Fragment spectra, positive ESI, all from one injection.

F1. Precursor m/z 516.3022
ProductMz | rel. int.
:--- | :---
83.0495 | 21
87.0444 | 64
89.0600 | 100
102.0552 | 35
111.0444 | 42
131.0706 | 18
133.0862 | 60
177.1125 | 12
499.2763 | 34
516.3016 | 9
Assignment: Tentative composition C22H46NO12+. Retention 250 s.
Fragment ions: 83.0495: C5H7O+ | 87.0444: C4H7O2+ | 89.0600: C4H9O2+ | 111.0444: C6H7O2+ | 131.0706: C6H11O3+ | 499.2763: C22H43O12+ | 516.3016: precursor

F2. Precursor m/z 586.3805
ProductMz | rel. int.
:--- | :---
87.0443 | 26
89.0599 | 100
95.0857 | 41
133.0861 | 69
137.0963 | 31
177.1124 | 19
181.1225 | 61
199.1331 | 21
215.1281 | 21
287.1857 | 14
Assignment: Tentative composition C27H56NO12+. Retention 465 s.
Fragment ions: 87.0443: C4H7O2+ | 89.0599: C4H9O2+ | 95.0857: C7H11+ | 137.0963: C9H13O+ | 181.1225: C11H17O2+ | 199.1331: C11H19O3+ | 215.1281: C11H19O4+ | 287.1857: C15H27O5+
Candidates, with the chance of each: CC(C)(C)OC(=O)CCOCCOCCOCCOCCOCCOCCOCCOCCOCCOCCN as [M+H]+, p=10% | CCCCCCC(=O)OCCOCCOCCOCCOCCOCCOCCOCCOCCOC(C)=O as [M+NH4]+, p=8% | something else, p=82%

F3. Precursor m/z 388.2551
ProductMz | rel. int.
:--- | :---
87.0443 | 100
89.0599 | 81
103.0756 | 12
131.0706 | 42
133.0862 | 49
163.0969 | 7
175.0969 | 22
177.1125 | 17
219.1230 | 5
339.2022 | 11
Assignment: [M+NH4]+ of C16H34O9; a weak lead is COC(COCCOCCOCCOCCOCCOCCO)OC or something close to it. Likely class: Organooxygen compounds. Retention 253 s.
Fragment ions: 87.0443: C4H7O2+ | 89.0599: C4H9O2+ | 103.0756: C5H11O2+ | 131.0706: C6H11O3+ | 163.0969: C7H15O4+ | 175.0969: C8H15O4+ | 339.2022: C15H31O8+
Candidates for C16H34O9 [M+NH4]+, with the chance of each: Octaethylene glycol, OCCOCCOCCOCCOCCOCCOCCOCCO, p=30% | COC(COCCOCCOCCOCCOCCOCCO)OC, p=15% | something else, p=55%

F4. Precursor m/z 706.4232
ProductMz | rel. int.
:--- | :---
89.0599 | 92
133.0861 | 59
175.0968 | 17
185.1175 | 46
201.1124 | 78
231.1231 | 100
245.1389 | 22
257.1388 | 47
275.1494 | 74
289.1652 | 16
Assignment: C31H64NO16+; most likely C31H60O16 as [M+NH4]+. No structure assigned. Retention 357 s.
Fragment ions: 89.0599: C4H9O2+ | 175.0968: C8H15O4+ | 185.1175: C10H17O3+ | 201.1124: C10H17O4+ | 231.1231: C11H19O5+ | 245.1389: C12H21O5+ | 257.1388: C13H21O5+ | 275.1494: C13H23O6+ | 289.1652: C14H25O6+

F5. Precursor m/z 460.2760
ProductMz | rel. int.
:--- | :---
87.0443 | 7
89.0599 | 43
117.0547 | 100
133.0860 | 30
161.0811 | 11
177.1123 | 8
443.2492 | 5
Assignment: Likely COC(=O)COCCOCCOCCOCCOCCOCCOCCOCCO (C19H38O11, [M+NH4]+). Likely class: Carboxylic acids and derivatives. Retention 271 s.
Fragment ions: 87.0443: C4H7O2+ | 89.0599: C4H9O2+ from *CCOCCO | 117.0547: C5H9O3+ | 161.0811: C7H13O4+ | 443.2492: C19H39O11+
Candidates for C19H38O11 [M+NH4]+, with the chance of each: COC(=O)COCCOCCOCCOCCOCCOCCOCCOCCO, p=74% | O=C(O)CCOCCOCCOCCOCCOCCOCCOCCOCCO, p=5% | something else, p=21%

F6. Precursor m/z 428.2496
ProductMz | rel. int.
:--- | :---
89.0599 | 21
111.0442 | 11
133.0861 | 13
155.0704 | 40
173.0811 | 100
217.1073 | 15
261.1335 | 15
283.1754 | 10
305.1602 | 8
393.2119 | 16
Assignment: [M+NH4]+ of C18H34O10; a weak lead is O=C(O)CCCCC(=O)OCCOCCOCCOCCOCCOCCO or something close to it. Retention 286 s.
Fragment ions: 89.0599: C4H9O2+ | 111.0442: C6H7O2+ | 155.0704: C8H11O3+ | 173.0811: C8H13O4+ | 217.1073: C10H17O5+ | 283.1754: C12H27O7+ | 393.2119: C18H33O9+
Candidates for C18H34O10 [M+NH4]+, with the chance of each: O=C(O)CCCCC(=O)OCCOCCOCCOCCOCCOCCO, p=38% | something else, p=62%

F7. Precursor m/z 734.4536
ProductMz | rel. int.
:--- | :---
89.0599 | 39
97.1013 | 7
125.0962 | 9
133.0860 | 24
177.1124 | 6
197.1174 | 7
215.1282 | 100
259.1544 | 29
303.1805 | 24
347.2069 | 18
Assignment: C33H68NO16+; most likely C33H64O16 as [M+NH4]+. No structure assigned. Retention 421 s.
Fragment ions: 89.0599: C4H9O2+ | 97.1013: C7H13+ | 125.0962: C8H13O+ | 197.1174: C11H17O3+ | 215.1282: C11H19O4+ | 259.1544: C13H23O5+ | 303.1805: C15H27O6+ | 347.2069: C17H31O7+

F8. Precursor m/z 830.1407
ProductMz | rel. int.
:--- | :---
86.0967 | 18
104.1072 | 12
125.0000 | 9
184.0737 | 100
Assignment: By mass alone: 104.1072 C5H14NO+, 86.0967 C5H12N+. Retention 519 s.

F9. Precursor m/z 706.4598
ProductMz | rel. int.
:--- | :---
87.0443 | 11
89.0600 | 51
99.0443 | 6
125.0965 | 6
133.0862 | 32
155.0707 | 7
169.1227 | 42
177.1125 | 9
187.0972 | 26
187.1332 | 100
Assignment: C32H68NO15+; most likely C32H64O15 as [M+NH4]+. No structure assigned. Likely class: Fatty Acyls. Retention 393 s.
Fragment ions: 87.0443: C4H7O2+ | 89.0600: C4H9O2+ | 99.0443: C5H7O2+ | 125.0965: C8H13O+ | 155.0707: C8H11O3+ | 169.1227: C10H17O2+ | 187.0972: C9H15O4+ | 187.1332: C10H19O3+
Candidates for C32H64O15 [M+NH4]+, with the chance of each: O=C(CCCCCCCO)OCCOCCOCCOCCOCCOCCOCCOCCOCCOCCOCCOCCO (in silico), p=19% | something else, p=81%

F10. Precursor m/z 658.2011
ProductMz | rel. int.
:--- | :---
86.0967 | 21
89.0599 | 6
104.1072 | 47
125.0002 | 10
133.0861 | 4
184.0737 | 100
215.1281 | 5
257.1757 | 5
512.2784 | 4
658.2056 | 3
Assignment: By mass alone: 104.1072 C5H14NO+, 89.0599 C4H9O2+, 86.0967 C5H12N+. Commonly read as 104.1072 (choline), though other structures fit. Retention 515 s.

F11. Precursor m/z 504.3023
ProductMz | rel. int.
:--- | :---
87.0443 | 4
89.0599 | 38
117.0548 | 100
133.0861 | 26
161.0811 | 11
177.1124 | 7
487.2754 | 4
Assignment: Likely COC(=O)COCCOCCOCCOCCOCCOCCOCCOCCOCCO (C21H42O12, [M+NH4]+). Likely class: Carboxylic acids and derivatives. Retention 287 s.
Fragment ions: 87.0443: C4H7O2+ | 89.0599: C4H9O2+ from *CCOCCO | 117.0548: C5H9O3+ | 161.0811: C7H13O4+ | 487.2754: C21H43O12+
Candidates for C21H42O12 [M+NH4]+, with the chance of each: COC(=O)COCCOCCOCCOCCOCCOCCOCCOCCOCCO, p=79% | something else, p=21%

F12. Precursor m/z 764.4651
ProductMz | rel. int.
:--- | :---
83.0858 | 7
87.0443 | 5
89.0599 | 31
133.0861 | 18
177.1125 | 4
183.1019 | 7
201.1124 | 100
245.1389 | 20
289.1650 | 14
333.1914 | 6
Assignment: C34H70NO17+; most likely C34H66O17 as [M+NH4]+. No structure assigned. Retention 392 s.
Fragment ions: 83.0858: C6H11+ | 87.0443: C4H7O2+ | 89.0599: C4H9O2+ | 183.1019: C10H15O3+ | 201.1124: C10H17O4+ | 245.1389: C12H21O5+ | 289.1650: C14H25O6+ | 333.1914: C16H29O7+
Candidates for C34H66O17 [M+NH4]+, with the chance of each: O=C(O)CCCCCCC(=O)OCCOCCOCCOCCOCCOCCOCCOCCOCCOCCOCCOCCOCCO (in silico), p=15% | something else, p=85%

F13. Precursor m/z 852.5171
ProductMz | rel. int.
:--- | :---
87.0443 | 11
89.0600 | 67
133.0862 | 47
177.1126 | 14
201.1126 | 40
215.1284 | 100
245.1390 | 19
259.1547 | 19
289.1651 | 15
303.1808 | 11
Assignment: Tentative composition C38H78NO19+. Retention 407 s.
Fragment ions: 87.0443: C4H7O2+ | 89.0600: C4H9O2+ | 201.1126: C10H17O4+ | 215.1284: C11H19O4+ | 245.1390: C12H21O5+ | 259.1547: C13H23O5+ | 289.1651: C14H25O6+ | 303.1808: C15H27O6+

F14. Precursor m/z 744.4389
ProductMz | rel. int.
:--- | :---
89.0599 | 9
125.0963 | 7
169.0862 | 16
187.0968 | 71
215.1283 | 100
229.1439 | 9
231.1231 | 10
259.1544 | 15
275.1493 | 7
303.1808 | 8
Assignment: [M+NH4]+ of C34H62O16; a weak lead is O=C(CCCCCCC(=O)OCCOCCOCCOC(=O)CCCCCCC(=O)OCCOCCOCCO)OCCOCCOCCO or something close to it. Retention 483 s.
Fragment ions: 89.0599: C4H9O2+ | 125.0963: C8H13O+ | 169.0862: C9H13O3+ | 187.0968: C9H15O4+ | 215.1283: C11H19O4+ | 229.1439: C12H21O4+ | 231.1231: C11H19O5+ | 259.1544: C13H23O5+ | 275.1493: C13H23O6+ | 303.1808: C15H27O6+

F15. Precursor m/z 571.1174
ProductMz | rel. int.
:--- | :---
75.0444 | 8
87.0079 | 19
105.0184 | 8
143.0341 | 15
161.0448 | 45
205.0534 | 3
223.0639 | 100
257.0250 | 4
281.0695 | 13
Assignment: Reads as siloxane background ion. Retention 495 s.

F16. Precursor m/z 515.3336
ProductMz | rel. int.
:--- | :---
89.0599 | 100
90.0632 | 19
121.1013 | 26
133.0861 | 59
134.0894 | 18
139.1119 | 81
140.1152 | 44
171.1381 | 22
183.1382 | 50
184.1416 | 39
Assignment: By mass alone: 171.1381 C10H19O2+, 139.1119 C9H15O+, 121.1013 C9H13+, 89.0599 C4H9O2+. Commonly read as 89.0599 (polyethylene glycol unit), though other structures fit. Formula candidates: C26H47N2O8+ (score 0.25, explains 64%). Retention 499 s.

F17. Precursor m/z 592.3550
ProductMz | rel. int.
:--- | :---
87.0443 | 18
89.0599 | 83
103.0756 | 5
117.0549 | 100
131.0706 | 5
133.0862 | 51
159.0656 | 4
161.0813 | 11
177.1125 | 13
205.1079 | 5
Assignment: Likely COC(=O)COCCOCCOCCOCCOCCOCCOCCOCCOCCOCCOCCO (C25H50O14, [M+NH4]+). Likely class: Carboxylic acids and derivatives. Retention 303 s.
Fragment ions: 87.0443: C4H7O2+ | 89.0599: C4H9O2+ from *CCOCCO | 103.0756: C5H11O2+ | 117.0549: C5H9O3+ | 131.0706: C6H11O3+ | 159.0656: C7H11O4+ | 161.0813: C7H13O4+ | 205.1079: C9H17O5+
Candidates for C25H50O14 [M+NH4]+, with the chance of each: COC(=O)COCCOCCOCCOCCOCCOCCOCCOCCOCCOCCOCCO, p=73% | something else, p=27%

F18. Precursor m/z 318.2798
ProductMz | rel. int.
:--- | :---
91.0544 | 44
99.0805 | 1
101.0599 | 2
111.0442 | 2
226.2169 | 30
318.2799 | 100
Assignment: C21H36NO+; most likely C21H36NO as [M]+. No structure assigned. Retention 512 s.
Fragment ions: 91.0544: C7H7+ | 226.2169: C14H28NO+ | 318.2799: precursor
Candidates for C21H36NO [M]+, with the chance of each: CC(=O)CCCCCCCCCC[N+](C)(C)Cc1ccccc1 (in silico), p=21% | something else, p=79%

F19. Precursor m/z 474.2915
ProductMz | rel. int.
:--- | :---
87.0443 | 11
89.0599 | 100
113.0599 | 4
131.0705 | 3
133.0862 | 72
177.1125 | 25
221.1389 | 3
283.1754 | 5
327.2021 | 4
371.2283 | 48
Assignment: C20H44NO11+; most likely C20H40O11 as [M+NH4]+. No structure assigned. Retention 269 s.
Fragment ions: 87.0443: C4H7O2+ | 89.0599: C4H9O2+ | 283.1754: C12H27O7+ | 371.2283: C16H35O9+
Candidates for C20H40O11 [M+NH4]+, with the chance of each: O=C(O)CCCOCCOCCOCCOCCOCCOCCOCCOCCO (in silico), p=7% | COC(=O)CCOCCOCCOCCOCCOCCOCCOCCOCCO, p=6% | something else, p=87%

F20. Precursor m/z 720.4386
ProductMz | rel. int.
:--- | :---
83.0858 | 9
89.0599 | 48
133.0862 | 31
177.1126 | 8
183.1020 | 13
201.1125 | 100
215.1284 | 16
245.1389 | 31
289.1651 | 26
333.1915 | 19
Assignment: C32H66NO16+; most likely C32H62O16 as [M+NH4]+. No structure assigned. Retention 391 s.
Fragment ions: 83.0858: C6H11+ | 89.0599: C4H9O2+ | 183.1020: C10H15O3+ | 201.1125: C10H17O4+ | 215.1284: C11H19O4+ | 245.1389: C12H21O5+ | 289.1651: C14H25O6+ | 333.1915: C16H29O7+
Candidates for C32H62O16 [M+NH4]+, with the chance of each: O=C(CCCCCCC(=O)OCCOCCOCCOCCOCCOCCO)OCCOCCOCCOCCOCCOCCO (in silico), p=8% | O=C(O)CCCCCCC(=O)OCCOCCOCCOCCOCCOCCOCCOCCOCCOCCOCCOCCO (in silico), p=8% | something else, p=84%

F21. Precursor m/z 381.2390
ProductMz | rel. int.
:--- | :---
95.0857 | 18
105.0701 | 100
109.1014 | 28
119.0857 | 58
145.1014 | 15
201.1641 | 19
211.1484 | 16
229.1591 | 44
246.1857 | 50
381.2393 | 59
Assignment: Formula candidates: C20H33N2O5+ (score 0.73, explains 93%). Under C20H33N2O5+: fragments: 246.1857 C16H24NO+, 229.1591 C16H21O+, 201.1641 C15H21+, 145.1014 C11H13+, 119.0857 C9H11+, 109.1014 C8H13+, 105.0701 C8H9+, 95.0857 C7H11+. Retention 324 s.

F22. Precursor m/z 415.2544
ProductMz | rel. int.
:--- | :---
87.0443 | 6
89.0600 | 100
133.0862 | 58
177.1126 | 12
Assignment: Tentatively Nonaethylene glycol, OCCOCCOCCOCCOCCOCCOCCOCCOCCO (C18H38O10, [M+H]+). Likely class: Organooxygen compounds. Retention 247 s.
Fragment ions: 87.0443: C4H7O2+ | 89.0600: C4H9O2+
Candidates for C18H38O10 [M+H]+, with the chance of each: Nonaethylene glycol, OCCOCCOCCOCCOCCOCCOCCOCCOCCO, p=65% | something else, p=35%

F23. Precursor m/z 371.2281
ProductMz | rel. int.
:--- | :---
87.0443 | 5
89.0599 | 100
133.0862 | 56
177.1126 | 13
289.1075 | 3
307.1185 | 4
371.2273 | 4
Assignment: Tentatively Octaethylene glycol, OCCOCCOCCOCCOCCOCCOCCOCCO (C16H34O9, [M+H]+). Likely class: Organooxygen compounds. Retention 265 s.
Fragment ions: 87.0443: C4H7O2+ | 89.0599: C4H9O2+ | 371.2273: precursor
Candidates for C16H34O9 [M+H]+, with the chance of each: Octaethylene glycol, OCCOCCOCCOCCOCCOCCOCCOCCO, p=67% | something else, p=33%

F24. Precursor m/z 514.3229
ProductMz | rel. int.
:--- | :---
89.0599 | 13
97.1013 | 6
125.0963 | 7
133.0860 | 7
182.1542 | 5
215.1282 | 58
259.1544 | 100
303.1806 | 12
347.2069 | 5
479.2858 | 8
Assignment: C23H48NO11+; most likely C23H44O11 as [M+NH4]+. No structure assigned. Retention 391 s.
Fragment ions: 89.0599: C4H9O2+ | 97.1013: C7H13+ | 125.0963: C8H13O+ | 182.1542: C11H20NO+ | 215.1282: C11H19O4+ | 259.1544: C13H23O5+ | 479.2858: C23H43O10+
Candidates for C23H44O11 [M+NH4]+, with the chance of each: O=C(O)CCCCCCCC(=O)OCCOCCOCCOCCOCCOCCOCCO (in silico), p=15% | O=C(CCCCCCCC(=O)OCCOCCOCCOCCO)OCCOCCOCCO (in silico), p=7% | something else, p=78%

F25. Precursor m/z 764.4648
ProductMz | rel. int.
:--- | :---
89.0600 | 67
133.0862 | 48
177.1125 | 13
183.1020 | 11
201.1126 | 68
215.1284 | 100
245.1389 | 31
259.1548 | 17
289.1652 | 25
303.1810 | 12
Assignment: C34H70NO17+; most likely C34H66O17 as [M+NH4]+. No structure assigned. Retention 398 s.
Fragment ions: 89.0600: C4H9O2+ | 183.1020: C10H15O3+ | 201.1126: C10H17O4+ | 215.1284: C11H19O4+ | 245.1389: C12H21O5+ | 259.1548: C13H23O5+ | 289.1652: C14H25O6+ | 303.1810: C15H27O6+

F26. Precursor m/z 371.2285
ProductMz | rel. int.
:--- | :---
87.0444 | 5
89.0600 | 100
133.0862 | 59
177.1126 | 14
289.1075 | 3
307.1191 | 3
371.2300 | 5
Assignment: Tentatively Octaethylene glycol, OCCOCCOCCOCCOCCOCCOCCOCCO (C16H34O9, [M+H]+). Retention 251 s.
Fragment ions: 87.0444: C4H7O2+ | 89.0600: C4H9O2+ | 371.2300: precursor
Candidates for C16H34O9 [M+H]+, with the chance of each: Octaethylene glycol, OCCOCCOCCOCCOCCOCCOCCOCCO, p=63% | something else, p=37%

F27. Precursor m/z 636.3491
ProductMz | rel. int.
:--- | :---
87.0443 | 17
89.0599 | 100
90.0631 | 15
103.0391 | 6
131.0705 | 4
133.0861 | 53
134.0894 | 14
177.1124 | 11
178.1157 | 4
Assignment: By mass alone: 103.0391 C4H7O3+, 89.0599 C4H9O2+, 87.0443 C4H7O2+. Commonly read as 89.0599 (polyethylene glycol unit), though other structures fit. Formula candidates: C32H50N3O10+ (score 0.09, explains 74%). Retention 283 s.

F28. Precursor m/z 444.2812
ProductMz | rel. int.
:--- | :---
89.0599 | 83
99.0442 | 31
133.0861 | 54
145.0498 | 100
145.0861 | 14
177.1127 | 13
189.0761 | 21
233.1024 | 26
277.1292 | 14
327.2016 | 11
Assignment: C19H42NO10+; most likely C19H38O10 as [M+NH4]+. No structure assigned. Retention 255 s.
Fragment ions: 89.0599: C4H9O2+ | 99.0442: C5H7O2+ | 145.0498: C6H9O4+ | 145.0861: C7H13O3+ | 189.0761: C8H13O5+ | 233.1024: C10H17O6+ | 327.2016: C14H31O8+
Candidates for C19H38O10 [M+NH4]+, with the chance of each: CCOC(=O)CCOCCOCCOCCOCCOCCOCCOCCO, p=7% | OCCOCCOCCOCCOCCOCCOCCOCCOCC1CO1, p=4% | something else, p=89%

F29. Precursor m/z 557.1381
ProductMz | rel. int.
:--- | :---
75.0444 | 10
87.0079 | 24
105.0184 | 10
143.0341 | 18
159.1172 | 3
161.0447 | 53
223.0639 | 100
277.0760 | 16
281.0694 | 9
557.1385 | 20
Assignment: By mass alone: 161.0447 C6H9O5+, 143.0341 C6H7O4+, 105.0184 C3H5O4+, 87.0079 C3H3O3+, 75.0444 C3H7O2+. Formula candidates: C30H25N2O7S+ (score 0.12, explains 100%). Retention 482 s.

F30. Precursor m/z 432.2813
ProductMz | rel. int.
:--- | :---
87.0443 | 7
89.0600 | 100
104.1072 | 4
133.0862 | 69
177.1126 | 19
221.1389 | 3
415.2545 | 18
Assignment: Likely Nonaethylene glycol, OCCOCCOCCOCCOCCOCCOCCOCCOCCO (C18H38O10, [M+NH4]+). Likely class: Organooxygen compounds. Retention 251 s.
Fragment ions: 87.0443: C4H7O2+ | 89.0600: C4H9O2+ from *CCOCCO | 415.2545: C18H39O10+
Candidates for C18H38O10 [M+NH4]+, with the chance of each: Nonaethylene glycol, OCCOCCOCCOCCOCCOCCOCCOCCOCCO, p=72% | something else, p=28%

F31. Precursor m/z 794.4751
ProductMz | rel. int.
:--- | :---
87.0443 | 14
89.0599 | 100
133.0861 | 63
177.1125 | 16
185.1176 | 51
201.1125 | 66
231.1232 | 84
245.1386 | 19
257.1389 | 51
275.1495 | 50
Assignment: C35H72NO18+; most likely C35H68O18 as [M+NH4]+. No structure assigned. This scan alone may not settle the call. Retention 367 s.
Fragment ions: 87.0443: C4H7O2+ | 89.0599: C4H9O2+ | 185.1176: C10H17O3+ | 201.1125: C10H17O4+ | 231.1232: C11H19O5+ | 245.1386: C12H21O5+ | 257.1389: C13H21O5+ | 275.1495: C13H23O6+

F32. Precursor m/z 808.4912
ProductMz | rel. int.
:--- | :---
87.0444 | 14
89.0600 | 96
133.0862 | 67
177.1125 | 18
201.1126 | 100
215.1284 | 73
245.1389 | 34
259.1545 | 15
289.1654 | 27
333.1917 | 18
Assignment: Tentative composition C36H74NO18+. Retention 399 s.
Fragment ions: 87.0444: C4H7O2+ | 89.0600: C4H9O2+ | 201.1126: C10H17O4+ | 215.1284: C11H19O4+ | 245.1389: C12H21O5+ | 259.1545: C13H23O5+ | 289.1654: C14H25O6+ | 333.1917: C16H29O7+

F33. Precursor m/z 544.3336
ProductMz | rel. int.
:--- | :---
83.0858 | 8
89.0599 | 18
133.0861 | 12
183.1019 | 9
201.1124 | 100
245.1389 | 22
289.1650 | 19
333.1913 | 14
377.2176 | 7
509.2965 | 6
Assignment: Tentatively O=C(CCCCCCC(=O)OCCOCCOCCOCCO)OCCOCCOCCOCCO (C24H46O12, [M+NH4]+). Likely class: Fatty Acyls. Retention 369 s.
Fragment ions: 83.0858: C6H11+ | 89.0599: C4H9O2+ | 183.1019: C10H15O3+ | 201.1124: C10H17O4+ | 245.1389: C12H21O5+ | 289.1650: C14H25O6+ | 509.2965: C24H45O11+
Candidates for C24H46O12 [M+NH4]+, with the chance of each: O=C(CCCCCCC(=O)OCCOCCOCCOCCO)OCCOCCOCCOCCO, p=62% | something else, p=38%

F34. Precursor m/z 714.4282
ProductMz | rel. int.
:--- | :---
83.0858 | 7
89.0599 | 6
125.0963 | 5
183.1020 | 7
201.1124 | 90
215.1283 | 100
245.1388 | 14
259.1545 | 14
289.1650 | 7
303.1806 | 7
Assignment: Tentative composition C31H65NNaO15+. This ion alone may not settle the call. Retention 507 s.
Fragment ions: 83.0858: C6H11+ | 89.0599: C4H9O2+ | 125.0963: C8H13O+ | 183.1020: C10H15O3+ | 201.1124: C10H17O4+ | 215.1283: C11H19O4+ | 245.1388: C12H21O5+ | 259.1545: C13H23O5+ | 289.1650: C14H25O6+ | 303.1806: C15H27O6+

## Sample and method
Source given for the study: environmental samples
MS platform: Q Exactive
Preparation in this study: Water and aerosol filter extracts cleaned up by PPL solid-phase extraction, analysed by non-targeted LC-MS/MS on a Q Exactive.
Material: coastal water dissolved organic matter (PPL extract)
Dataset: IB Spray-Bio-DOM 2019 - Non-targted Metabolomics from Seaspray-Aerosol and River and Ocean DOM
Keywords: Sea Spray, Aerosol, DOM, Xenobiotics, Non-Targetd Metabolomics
